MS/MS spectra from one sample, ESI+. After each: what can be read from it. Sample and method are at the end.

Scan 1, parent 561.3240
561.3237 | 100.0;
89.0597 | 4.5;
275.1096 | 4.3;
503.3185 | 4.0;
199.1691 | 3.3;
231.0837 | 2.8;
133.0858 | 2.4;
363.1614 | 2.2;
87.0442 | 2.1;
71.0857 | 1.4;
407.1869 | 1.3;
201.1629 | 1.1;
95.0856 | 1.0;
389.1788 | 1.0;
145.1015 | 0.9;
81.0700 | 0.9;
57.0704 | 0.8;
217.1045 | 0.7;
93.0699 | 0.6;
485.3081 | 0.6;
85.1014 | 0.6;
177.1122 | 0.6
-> C26H50NaO11+; most likely C26H50O11 as [M+Na]+. No structure assigned. This scan alone may not settle the call. Estimated probability 0.78. tR 358 s.
Peak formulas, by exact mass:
- 561.3237 C26H50NaO11+ (precursor)
- 407.1869 C16H32NaO10+
- 389.1788 C16H30NaO9+
- 363.1614 C14H28NaO9+
- 275.1096 C10H20NaO7+
- 231.0837 C8H16NaO6+
- 217.1045 C8H18NaO5+
- 201.1629 C15H21+
- 199.1691 C12H23O2+
- 177.1122 C8H17O4+
- 145.1015 C11H13+
- 95.0856 C7H11+
- 93.0699 C7H9+
- 89.0597 C4H9O2+
- 87.0442 C4H7O2+
- 85.1014 C6H13+
- 81.0700 C6H9+
- 71.0857 C5H11+
- 57.0704 C4H9+
Candidates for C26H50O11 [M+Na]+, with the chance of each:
- CCCCCCCCCC(=O)OCCOCCOCCOCCOCCOCCOCCOCC(=O)O 0.39
- something else 0.61

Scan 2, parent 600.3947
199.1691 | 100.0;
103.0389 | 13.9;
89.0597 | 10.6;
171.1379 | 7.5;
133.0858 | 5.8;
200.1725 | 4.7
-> [M+NH4]+ of C28H54O12, probably CCCCCCCCCC(=O)OCCOCCOCCOCCOCCOCCOCCOCCOCC(=O)O. Estimated probability 0.78. tR 358 s.
Peak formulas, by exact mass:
- 199.1691 C12H23O2+ (*CCOC(=O)CCCCCCCCC)
- 171.1379 C10H19O2+ (*OC(=O)CCCCCCCCC)
- 103.0389 C4H7O3+ (*CCOCC(=O)O)
- 89.0597 C4H9O2+
Candidates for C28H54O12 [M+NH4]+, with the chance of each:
- CCCCCCCCCC(=O)OCCOCCOCCOCCOCCOCCOCCOCCOCC(=O)O 0.78
- something else 0.22

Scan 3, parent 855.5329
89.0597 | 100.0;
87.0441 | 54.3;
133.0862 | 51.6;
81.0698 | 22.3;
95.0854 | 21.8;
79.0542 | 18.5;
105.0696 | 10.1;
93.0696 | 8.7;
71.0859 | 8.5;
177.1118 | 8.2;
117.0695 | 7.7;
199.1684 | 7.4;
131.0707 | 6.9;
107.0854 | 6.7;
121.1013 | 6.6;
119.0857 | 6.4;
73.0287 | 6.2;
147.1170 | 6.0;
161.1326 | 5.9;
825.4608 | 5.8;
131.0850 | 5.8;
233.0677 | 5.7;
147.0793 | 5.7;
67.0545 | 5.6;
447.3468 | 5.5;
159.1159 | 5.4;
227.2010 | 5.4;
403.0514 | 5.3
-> Tentatively CCCCCCCCCC(=O)OCCOCCOCCOCCOCCOCCOCCOCCOCCOCCOCCOCCOCCOCCOCCO (C40H80O17, [M+Na]+). This ion alone may not settle the call. Estimated probability 0.58. tR 357 s.
Peak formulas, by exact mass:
- 227.2010 C14H27O2+
- 199.1684 C12H23O2+
- 177.1118 C8H17O4+
- 161.1326 C12H17+
- 159.1159 C12H15+
- 147.1170 C11H15+
- 131.0850 C10H11+
- 131.0707 C6H11O3+
- 121.1013 C9H13+
- 119.0857 C9H11+
- 117.0695 C9H9+
- 107.0854 C8H11+
- 105.0696 C8H9+
- 95.0854 C7H11+
- 93.0696 C7H9+
- 89.0597 C4H9O2+
- 87.0441 C4H7O2+
- 81.0698 C6H9+
- 79.0542 C6H7+
- 73.0287 C3H5O2+
- 71.0859 C5H11+
- 67.0545 C5H7+

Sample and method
Species: Homo sapiens
Instrument: Q Exactive
Study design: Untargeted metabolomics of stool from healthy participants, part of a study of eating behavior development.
Extract: ethanol-water (9:1)
Clinical group: healthy
Method: C18 RP-UHPLC, Q Exactive, positive mode
Material: stool
Project: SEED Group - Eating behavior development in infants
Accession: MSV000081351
